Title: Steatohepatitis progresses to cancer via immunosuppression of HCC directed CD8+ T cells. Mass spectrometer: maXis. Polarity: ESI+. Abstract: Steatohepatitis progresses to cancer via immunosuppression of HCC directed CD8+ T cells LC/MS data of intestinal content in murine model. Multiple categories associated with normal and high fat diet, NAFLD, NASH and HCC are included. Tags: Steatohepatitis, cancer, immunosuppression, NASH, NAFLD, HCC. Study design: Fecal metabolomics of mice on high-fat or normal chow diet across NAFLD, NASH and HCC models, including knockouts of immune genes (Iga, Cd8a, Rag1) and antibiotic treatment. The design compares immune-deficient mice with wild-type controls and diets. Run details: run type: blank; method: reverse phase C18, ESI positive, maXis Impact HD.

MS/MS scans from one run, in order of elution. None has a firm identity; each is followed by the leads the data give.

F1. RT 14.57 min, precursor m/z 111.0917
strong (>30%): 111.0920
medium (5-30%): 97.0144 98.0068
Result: Ion formula C6H11N2+; adduct and structure open. A better scan would help confirm this.

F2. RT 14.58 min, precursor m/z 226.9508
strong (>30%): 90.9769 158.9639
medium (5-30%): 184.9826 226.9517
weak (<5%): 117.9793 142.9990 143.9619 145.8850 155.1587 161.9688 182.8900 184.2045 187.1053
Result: Reads as salt cluster ion (C3HO4F3Na3+). A better scan would help confirm this. Estimated probability 0.95.

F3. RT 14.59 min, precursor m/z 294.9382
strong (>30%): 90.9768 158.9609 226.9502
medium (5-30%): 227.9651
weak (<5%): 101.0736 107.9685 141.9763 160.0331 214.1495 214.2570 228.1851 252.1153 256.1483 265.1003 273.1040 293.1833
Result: Reads as salt cluster ion (C4O4F6Na3+). Estimated probability 0.97.

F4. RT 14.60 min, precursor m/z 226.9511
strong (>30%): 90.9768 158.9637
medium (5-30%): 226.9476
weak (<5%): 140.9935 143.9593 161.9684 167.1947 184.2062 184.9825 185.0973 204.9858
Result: Reads as salt cluster ion (C3HO4F3Na3+). Estimated probability 0.97.

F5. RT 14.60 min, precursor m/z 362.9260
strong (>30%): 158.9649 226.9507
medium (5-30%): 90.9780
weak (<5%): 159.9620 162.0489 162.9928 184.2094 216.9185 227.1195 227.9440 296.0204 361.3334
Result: Reads as inorganic or metal-containing ion. Estimated probability 0.80.

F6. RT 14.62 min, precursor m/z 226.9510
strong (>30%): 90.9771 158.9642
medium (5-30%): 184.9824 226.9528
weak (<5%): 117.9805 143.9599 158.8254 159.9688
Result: Reads as inorganic or metal-containing ion. Estimated probability 0.80.

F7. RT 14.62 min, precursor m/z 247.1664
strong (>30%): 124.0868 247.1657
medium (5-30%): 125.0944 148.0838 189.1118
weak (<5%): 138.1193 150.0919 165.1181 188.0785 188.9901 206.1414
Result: Ion formula C12H19N6+; adduct and structure open. A better scan would help confirm this. Estimated probability 0.96.
Fragment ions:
  247.1657 = precursor
  189.1118 = C10H13N4+ (loss of C2H6N2)
  124.0868 = C6H10N3+

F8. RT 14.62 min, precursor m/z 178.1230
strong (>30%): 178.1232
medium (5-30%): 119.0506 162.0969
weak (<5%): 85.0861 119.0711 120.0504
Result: C11H16NO+; most likely C11H15NO as [M+H]+. No structure assigned. Estimated probability 0.90.
Fragment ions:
  178.1232 = precursor
  119.0506 = C8H7O+ (loss of C3H9N)

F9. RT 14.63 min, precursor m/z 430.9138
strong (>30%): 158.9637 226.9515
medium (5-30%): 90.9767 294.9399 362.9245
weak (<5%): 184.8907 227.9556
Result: Reads as inorganic or metal-containing ion. Estimated probability 0.80.

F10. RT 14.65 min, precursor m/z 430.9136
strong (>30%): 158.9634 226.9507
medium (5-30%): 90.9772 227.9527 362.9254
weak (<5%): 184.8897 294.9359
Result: Reads as inorganic or metal-containing ion. Estimated probability 0.80.

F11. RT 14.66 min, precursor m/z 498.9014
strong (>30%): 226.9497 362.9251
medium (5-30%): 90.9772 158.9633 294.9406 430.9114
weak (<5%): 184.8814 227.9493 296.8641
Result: Reads as inorganic or metal-containing ion. Estimated probability 0.80.

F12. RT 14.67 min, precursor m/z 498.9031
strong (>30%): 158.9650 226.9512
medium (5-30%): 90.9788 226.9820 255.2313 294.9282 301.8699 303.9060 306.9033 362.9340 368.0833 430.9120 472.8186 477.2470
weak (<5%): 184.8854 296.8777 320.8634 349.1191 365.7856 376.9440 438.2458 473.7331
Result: Reads as inorganic or metal-containing ion. Estimated probability 0.80.

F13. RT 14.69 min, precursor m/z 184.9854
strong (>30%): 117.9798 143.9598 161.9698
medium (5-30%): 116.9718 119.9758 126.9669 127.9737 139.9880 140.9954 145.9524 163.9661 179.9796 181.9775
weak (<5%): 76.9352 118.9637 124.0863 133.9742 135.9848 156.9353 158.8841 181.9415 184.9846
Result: Reads as inorganic or metal-containing ion. Estimated probability 0.80.

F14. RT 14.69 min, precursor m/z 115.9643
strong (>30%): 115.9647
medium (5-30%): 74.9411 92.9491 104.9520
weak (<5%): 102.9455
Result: Reads as inorganic or metal-containing ion. A better scan would help confirm this. Estimated probability 0.78.

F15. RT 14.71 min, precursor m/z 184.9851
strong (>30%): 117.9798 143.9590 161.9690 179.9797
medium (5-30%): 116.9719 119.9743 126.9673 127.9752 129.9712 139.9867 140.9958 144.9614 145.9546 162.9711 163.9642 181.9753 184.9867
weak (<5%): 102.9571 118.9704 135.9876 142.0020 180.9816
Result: Reads as inorganic or metal-containing ion. Estimated probability 0.80.
